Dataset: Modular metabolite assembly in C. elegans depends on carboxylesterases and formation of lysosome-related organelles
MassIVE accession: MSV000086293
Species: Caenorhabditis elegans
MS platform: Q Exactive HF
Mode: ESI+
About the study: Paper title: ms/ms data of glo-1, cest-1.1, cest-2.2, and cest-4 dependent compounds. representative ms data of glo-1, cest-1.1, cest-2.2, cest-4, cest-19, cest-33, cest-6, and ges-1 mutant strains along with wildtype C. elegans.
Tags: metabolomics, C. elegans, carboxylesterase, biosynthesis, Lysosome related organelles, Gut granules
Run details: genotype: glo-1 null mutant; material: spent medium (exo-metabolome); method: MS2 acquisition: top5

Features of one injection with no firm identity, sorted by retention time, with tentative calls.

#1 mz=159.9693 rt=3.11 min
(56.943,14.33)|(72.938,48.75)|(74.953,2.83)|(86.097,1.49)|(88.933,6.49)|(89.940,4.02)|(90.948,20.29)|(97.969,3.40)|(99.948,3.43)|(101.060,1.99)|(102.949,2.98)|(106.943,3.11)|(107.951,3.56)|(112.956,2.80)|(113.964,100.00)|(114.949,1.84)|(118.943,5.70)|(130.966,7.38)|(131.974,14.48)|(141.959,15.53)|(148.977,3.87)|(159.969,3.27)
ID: Likely inorganic or metal-containing ion.

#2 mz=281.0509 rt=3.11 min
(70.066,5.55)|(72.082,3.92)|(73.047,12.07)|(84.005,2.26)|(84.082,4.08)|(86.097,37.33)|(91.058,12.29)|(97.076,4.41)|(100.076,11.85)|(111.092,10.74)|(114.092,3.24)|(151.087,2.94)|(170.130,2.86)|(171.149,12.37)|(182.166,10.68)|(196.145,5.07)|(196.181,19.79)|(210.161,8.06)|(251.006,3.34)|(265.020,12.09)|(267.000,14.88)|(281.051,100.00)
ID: Likely siloxane background ion. A better scan would help confirm this.

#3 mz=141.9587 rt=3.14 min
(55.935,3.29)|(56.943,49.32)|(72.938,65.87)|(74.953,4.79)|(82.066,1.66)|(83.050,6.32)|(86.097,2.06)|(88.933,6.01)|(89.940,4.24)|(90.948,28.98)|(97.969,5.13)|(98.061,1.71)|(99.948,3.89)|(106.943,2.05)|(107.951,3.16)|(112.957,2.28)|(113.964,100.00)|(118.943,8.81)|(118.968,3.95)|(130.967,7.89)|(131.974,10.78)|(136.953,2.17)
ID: Likely inorganic or metal-containing ion.

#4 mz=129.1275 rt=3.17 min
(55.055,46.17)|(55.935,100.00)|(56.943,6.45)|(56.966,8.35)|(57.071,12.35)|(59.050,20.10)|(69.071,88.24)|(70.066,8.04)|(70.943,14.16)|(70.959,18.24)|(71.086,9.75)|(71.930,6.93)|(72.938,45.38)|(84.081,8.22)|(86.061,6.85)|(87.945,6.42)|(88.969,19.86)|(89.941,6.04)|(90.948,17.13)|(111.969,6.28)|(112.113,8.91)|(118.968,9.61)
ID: C8H17O+; most likely C8H16O as [M+H]+. No structure assigned.

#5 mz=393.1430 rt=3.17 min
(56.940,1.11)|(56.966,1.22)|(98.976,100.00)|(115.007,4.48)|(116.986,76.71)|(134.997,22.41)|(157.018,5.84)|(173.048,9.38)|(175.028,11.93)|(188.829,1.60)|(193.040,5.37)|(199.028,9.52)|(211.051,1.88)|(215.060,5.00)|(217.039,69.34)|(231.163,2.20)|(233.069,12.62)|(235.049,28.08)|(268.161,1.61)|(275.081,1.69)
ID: Likely calcium adduct ion: CaC15H29O9+.

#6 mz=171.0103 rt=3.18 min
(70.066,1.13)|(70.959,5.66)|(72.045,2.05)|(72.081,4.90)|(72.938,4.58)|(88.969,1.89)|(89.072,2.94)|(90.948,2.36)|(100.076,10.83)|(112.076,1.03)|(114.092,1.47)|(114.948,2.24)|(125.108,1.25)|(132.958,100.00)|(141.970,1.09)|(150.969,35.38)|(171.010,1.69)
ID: Likely inorganic or metal-containing ion.

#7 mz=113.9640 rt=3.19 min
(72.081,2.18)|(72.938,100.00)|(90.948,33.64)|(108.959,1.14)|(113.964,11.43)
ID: Likely inorganic or metal-containing ion.

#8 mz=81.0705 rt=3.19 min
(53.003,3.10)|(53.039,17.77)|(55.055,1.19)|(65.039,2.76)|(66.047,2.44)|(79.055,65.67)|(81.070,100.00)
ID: Precursor loses C2H4 to 53.039. Small ions: 79.055 C6H7+.

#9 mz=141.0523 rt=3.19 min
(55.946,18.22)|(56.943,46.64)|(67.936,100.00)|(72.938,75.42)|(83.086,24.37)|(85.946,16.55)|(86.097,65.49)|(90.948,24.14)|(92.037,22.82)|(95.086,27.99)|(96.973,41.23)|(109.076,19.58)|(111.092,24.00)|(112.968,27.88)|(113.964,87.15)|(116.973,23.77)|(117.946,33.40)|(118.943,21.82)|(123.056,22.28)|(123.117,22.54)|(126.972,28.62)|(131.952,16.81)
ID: No annotation.

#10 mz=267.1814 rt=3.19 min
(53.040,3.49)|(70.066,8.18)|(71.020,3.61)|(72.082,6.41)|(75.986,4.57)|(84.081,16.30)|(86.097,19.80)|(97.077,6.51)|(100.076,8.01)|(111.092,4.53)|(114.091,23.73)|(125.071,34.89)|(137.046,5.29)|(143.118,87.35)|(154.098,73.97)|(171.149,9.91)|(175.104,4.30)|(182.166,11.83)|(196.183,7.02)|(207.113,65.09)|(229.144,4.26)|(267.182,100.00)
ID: Tentative composition C13H23N4O2+.
Assigned peaks: 70.066 C4H8N+ (C9H15N3O2 lost); 72.082 C4H10N+ (C9H13N3O2 lost); 84.081 C5H10N+ (C8H13N3O2 lost); 86.097 C5H12N+ (C8H11N3O2 lost); 97.077 C5H9N2+ (C8H14N2O2 lost); 100.076 C5H10NO+ (C8H13N3O lost); 111.092 C6H11N2+ (C7H12N2O2 lost); 114.091 C6H12NO+ (C7H11N3O lost); 125.071 C6H9N2O+ (C7H14N2O lost); 137.046 C5H5N4O+ (C8H18O lost); 143.118 C7H15N2O+ (C6H8N2O lost); 154.098 C7H12N3O+ (C6H11NO lost); 171.149 C9H19N2O+ (C4H4N2O lost); 182.166 C10H20N3+ (C3H3NO2 lost); 196.183 C11H22N3+ (C2HNO2 lost); 207.113 C11H15N2O2+ (C2H8N2 lost); 267.182 C13H23N4O2+ (precursor)

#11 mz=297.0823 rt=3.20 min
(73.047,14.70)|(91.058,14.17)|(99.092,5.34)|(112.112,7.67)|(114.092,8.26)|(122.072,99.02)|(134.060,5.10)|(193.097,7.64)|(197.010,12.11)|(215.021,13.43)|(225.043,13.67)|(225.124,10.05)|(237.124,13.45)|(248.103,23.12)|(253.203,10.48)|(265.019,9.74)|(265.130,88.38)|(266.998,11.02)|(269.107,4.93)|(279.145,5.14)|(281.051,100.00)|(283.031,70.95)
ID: Small ions: 122.072 C6H8N3+, 99.092 C5H11N2+.

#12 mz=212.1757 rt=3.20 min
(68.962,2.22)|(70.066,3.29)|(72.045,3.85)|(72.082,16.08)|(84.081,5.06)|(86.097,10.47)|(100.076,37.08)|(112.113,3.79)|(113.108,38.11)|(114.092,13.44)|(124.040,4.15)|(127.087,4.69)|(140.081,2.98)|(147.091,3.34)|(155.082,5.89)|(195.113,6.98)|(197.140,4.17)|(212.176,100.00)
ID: C11H22N3O+; most likely C11H21N3O as [M+H]+. No structure assigned.
Assigned peaks: 70.066 C4H8N+ (C7H14N2O lost); 72.045 C3H6NO+ (C8H16N2 lost); 72.082 C4H10N+ (C7H12N2O lost); 84.081 C5H10N+ (C6H12N2O lost); 86.097 C5H12N+ (C6H10N2O lost); 100.076 C5H10NO+ (C6H12N2 lost); 112.113 C7H14N+ (C4H8N2O lost); 113.108 C6H13N2+ (C5H9NO lost); 114.092 C6H12NO+ (C5H10N2 lost); 127.087 C6H11N2O+ (C5H11N lost); 212.176 C11H22N3O+ (precursor)

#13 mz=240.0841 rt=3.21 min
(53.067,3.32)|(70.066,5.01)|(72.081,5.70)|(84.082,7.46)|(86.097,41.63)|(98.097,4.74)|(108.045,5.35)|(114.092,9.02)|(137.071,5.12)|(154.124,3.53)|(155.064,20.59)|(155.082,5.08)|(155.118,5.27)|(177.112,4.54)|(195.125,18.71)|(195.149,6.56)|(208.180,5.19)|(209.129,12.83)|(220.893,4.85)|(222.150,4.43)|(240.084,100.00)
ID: Tentative composition C9H15NNaO5+. Another ion of the same compound would help confirm this.

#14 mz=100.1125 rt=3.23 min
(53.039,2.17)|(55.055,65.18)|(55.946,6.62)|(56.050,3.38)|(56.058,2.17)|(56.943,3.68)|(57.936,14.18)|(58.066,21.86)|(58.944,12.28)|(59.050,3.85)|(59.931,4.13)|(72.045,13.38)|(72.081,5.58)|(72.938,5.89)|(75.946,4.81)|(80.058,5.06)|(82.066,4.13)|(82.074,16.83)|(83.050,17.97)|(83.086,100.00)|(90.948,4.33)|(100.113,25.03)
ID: Tentative composition C6H14N+. This spectrum alone may not be enough to confirm it.
Assigned peaks: 55.055 C4H7+ (C2H7N lost); 58.066 C3H8N+ (C3H6 lost); 72.081 C4H10N+ (C2H4 lost); 83.086 C6H11+ (NH3 lost); 100.113 C6H14N+ (precursor)
Candidates for C6H13N [M+H]+, with the chance of each: 11% Cyclohexylamine, NC1CCCCC1; 89% not listed

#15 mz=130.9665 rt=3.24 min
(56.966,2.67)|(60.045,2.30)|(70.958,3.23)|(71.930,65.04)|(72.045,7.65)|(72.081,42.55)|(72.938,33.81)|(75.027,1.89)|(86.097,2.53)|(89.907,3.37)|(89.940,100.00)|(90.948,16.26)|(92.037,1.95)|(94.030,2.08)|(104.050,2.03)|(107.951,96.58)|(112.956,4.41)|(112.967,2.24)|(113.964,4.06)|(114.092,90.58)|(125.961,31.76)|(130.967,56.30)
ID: Likely inorganic or metal-containing ion.

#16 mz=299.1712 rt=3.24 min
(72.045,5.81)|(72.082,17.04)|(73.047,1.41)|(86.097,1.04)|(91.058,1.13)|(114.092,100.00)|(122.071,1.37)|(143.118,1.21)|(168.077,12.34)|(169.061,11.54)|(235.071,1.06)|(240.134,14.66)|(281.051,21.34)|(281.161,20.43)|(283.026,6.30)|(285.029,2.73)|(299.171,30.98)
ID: Tentative composition C13H23N4O4+.
Assigned peaks: 72.045 C3H6NO+; 72.082 C4H10N+; 114.092 C6H12NO+ (C7H11N3O3 lost); 168.077 C7H10N3O2+ (C6H13NO2 lost); 169.061 C7H9N2O3+ (C6H14N2O lost); 240.134 C11H18N3O3+ (C2H5NO lost); 299.171 C13H23N4O4+ (precursor)

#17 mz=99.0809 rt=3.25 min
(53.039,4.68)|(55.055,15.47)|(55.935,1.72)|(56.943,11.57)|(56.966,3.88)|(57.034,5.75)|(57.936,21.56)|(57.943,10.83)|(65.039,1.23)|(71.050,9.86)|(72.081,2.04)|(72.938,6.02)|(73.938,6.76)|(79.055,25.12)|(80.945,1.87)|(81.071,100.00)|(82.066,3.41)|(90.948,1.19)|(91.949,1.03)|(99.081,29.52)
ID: Tentative composition C6H11O+.
Assigned peaks: 53.039 C4H5+ (C2H6O lost); 55.055 C4H7+ (C2H4O lost); 57.034 C3H5O+ (C3H6 lost); 71.050 C4H7O+ (C2H4 lost); 81.071 C6H9+ (H2O lost); 99.081 C6H11O+ (precursor)
Candidates for C6H10O [M+H]+, with the chance of each: 15% 4-hexen-3-one, CC=CC(=O)CC; 4% Cyclohexanone, O=C1CCCCC1; 3% 3-methylcyclopentanone, CC1CCC(=O)C1; 78% not listed

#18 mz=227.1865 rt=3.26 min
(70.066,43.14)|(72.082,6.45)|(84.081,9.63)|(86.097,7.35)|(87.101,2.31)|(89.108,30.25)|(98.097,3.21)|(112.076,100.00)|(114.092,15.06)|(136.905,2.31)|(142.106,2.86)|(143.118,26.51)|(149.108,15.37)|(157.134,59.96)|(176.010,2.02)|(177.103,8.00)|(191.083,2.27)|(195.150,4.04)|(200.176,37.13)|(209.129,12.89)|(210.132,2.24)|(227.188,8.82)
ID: Tentative composition C11H23N4O+.
Assigned peaks: 70.066 C4H8N+ (C7H15N3O lost); 72.082 C4H10N+ (C7H13N3O lost); 84.081 C5H10N+ (C6H13N3O lost); 86.097 C5H12N+ (C6H11N3O lost); 89.108 C4H13N2+ (C7H10N2O lost); 112.076 C6H10NO+ (C5H13N3 lost); 114.092 C6H12NO+ (C5H11N3 lost); 143.118 C7H15N2O+ (C4H8N2 lost); 149.108 C9H13N2+ (C2H10N2O lost); 157.134 C8H17N2O+ (C3H6N2 lost); 200.176 C10H22N3O+ (HCN lost); 227.188 C11H23N4O+ (precursor)

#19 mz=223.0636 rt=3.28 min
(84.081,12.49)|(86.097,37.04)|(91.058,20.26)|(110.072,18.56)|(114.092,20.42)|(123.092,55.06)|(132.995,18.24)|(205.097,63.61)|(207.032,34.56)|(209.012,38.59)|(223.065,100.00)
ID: Small ions: 123.092 C7H11N2+, 110.072 C5H8N3+, 84.081 C5H10N+. Often a marker: 110.072 (histidine immonium), 84.081 (lysine or pipecolate immonium); isomers are possible.

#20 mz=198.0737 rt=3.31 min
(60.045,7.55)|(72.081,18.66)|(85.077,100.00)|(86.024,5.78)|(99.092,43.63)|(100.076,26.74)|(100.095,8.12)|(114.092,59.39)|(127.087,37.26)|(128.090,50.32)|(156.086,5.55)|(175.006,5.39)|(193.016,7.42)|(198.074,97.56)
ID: Ion formula C7H13NNaO4+; adduct and structure open. Another ion of the same compound would help confirm this.

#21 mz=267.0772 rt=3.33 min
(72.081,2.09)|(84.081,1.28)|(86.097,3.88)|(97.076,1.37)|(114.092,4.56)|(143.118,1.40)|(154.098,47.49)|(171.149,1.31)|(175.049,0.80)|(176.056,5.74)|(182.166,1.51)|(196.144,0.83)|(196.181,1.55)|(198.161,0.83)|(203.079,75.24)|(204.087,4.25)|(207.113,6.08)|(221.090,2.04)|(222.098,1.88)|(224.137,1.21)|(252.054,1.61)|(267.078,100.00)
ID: Tentative composition C10H16N2NaO3S+. A better scan would help confirm this.
Assigned peaks: 86.097 C5H12N+ (C5H4NNaO3S lost); 114.092 C6H12NO+ (C4H4NNaO2S lost); 203.079 C9H12N2NaO2+ (CH4OS lost); 267.078 C10H16N2NaO3S+ (precursor)
Candidates for C10H16N2O3S [M+Na]+, with the chance of each: 26% Cyclo(L-Pro-OMet), C[S+]([O-])CCC1NC(=O)C2CCCN2C1=O; 74% not listed

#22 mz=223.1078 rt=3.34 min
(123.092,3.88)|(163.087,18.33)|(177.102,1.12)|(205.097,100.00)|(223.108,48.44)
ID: C11H15N2O3+; most likely C11H14N2O3 as [M+H]+. No structure assigned.
Assigned peaks: 163.087 C9H11N2O+ (C2H4O2 lost); 205.097 C11H13N2O2+ (H2O lost); 223.108 C11H15N2O3+ (precursor)
